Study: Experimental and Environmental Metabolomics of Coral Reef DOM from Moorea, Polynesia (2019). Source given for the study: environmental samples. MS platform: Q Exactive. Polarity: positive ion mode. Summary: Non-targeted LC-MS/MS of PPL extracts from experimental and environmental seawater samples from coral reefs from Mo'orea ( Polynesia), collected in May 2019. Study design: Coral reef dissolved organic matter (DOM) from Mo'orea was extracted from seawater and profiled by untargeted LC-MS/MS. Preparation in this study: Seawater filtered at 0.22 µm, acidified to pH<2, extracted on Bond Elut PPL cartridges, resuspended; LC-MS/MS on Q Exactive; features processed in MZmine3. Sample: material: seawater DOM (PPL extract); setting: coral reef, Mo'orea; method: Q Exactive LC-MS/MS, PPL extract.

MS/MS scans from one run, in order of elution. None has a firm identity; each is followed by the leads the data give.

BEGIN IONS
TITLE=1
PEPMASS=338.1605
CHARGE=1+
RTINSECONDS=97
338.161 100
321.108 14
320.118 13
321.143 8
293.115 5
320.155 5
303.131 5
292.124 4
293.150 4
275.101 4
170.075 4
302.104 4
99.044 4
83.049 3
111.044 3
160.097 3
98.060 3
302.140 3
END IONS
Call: Mass differences fit 2 H2O to 302.140. Small ions: 160.097 C7H14NO3+, 111.044 C6H7O2+, 99.044 C5H7O2+, 98.060 C5H8NO+, 83.049 C5H7O+.

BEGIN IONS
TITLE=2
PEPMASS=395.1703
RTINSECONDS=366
164.071 100
196.097 84
377.157 44
395.167 37 C20H27O8+ precursor
378.202 35
331.154 30 C19H23O5+
317.139 28 C18H21O5+
359.149 28 C20H23O6+
285.149 28 C18H21O3+
313.144 27 C19H21O4+
271.133 27 C17H19O3+
361.165 25
257.117 25 C16H17O3+
229.122 25 C15H17O2+
378.159 24
243.138 24 C16H19O2+
360.151 22
171.117 22 C13H15+
END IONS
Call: C20H27O8+; most likely C20H26O8 as [M+H]+. No structure assigned.

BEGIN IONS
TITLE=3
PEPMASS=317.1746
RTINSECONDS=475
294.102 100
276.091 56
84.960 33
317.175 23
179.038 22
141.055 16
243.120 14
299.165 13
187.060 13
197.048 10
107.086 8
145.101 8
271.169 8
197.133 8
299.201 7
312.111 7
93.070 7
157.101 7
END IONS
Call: Composition C19H25O4+; not identified further. May be an in-source fragment. Some main peaks are unassigned, so the spectrum may be mixed.

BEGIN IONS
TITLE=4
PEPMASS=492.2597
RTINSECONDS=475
112.112 100
192.139 32 C12H18NO+
457.228 30
109.101 18 C8H13+
135.081 17 C9H11O+
145.102 17 C11H13+
149.096 16 C10H13O+
393.204 16
91.054 16 C7H7+
81.070 15 C6H9+
109.065 15 C7H9O+
121.101 15 C9H13+
95.086 15 C7H11+
133.102 14 C10H13+
121.065 14 C8H9O+
475.241 14
411.217 14 C25H31O5+
105.070 14 C8H9+
END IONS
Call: Tentative composition C26H38NO8+.

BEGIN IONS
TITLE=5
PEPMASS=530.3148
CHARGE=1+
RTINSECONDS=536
397.311 100
433.332 63 C27H45O4+
379.300 43
415.322 41
82.065 37
477.269 32 C27H41O5S+
145.101 27 C11H13+
119.086 23 C9H11+
159.117 23 C12H15+
133.101 17 C10H13+
157.101 17 C12H13+
149.096 16 C10H13O+
107.086 16 C8H11+
123.081 16 C8H11O+
121.101 15 C9H13+
187.149 15 C14H19+
95.085 15 C7H11+
105.070 15 C8H9+
END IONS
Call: Tentative composition C27H48NO7S+.

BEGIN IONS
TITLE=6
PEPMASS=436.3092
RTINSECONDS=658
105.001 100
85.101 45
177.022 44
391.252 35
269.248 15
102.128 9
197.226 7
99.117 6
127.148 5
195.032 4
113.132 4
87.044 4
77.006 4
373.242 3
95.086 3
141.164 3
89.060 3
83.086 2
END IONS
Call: Formula candidates: C22H46NO5S+ (100% of fragment height). Assuming C22H46NO5S+: assigned ions: 391.252 C20H39O5S+, 269.248 C17H33O2+, 197.226 C14H29+, 195.032 C6H11O5S+, 177.022 C6H9O4S+, 127.148 C9H19+, 113.132 C8H17+, 105.001 C3H5O2S+, 99.117 C7H15+, 85.101 C6H13+. Mass differences fit C2H7N to 391.252.

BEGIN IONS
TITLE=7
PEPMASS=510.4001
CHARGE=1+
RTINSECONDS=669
255.232 100 C16H31O2+
283.175 14 C12H27O7+
89.060 13 C4H9O2+
133.086 10 C6H13O3+
177.112 3
END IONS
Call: [M+NH4]+ of C26H52O8; a weak lead is CCCCCCCCCCCCCC(=O)OCCOCCOCCOCCOCCOCCO or something close to it. Class: Fatty Acyls.
Ranked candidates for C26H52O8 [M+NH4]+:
  CCCCCCCCCCCCCC(=O)OCCOCCOCCOCCOCCOCCO: 0.65
  other: 0.35

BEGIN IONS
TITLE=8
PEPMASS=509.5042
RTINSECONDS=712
282.279 100 C18H36NO+
254.248 92 C16H32NO+
133.101 72 C10H13+
93.070 67 C7H9+
151.112 64 C10H15O+
253.264 27 C16H33N2+
226.217 25 C14H28NO+
281.295 24 C18H37N2+
310.310 19 C20H40NO+
299.306 17 C18H39N2O+
168.138 17 C10H18NO+
271.274 17 C16H35N2O+
509.504 14 C32H65N2O2+ precursor
225.233 8 C14H29N2+
150.128 8 C10H16N+
110.096 7 C7H12N+
309.327 7 C20H41N2+
432.384 6
END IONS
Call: Tentative composition C32H65N2O2+.
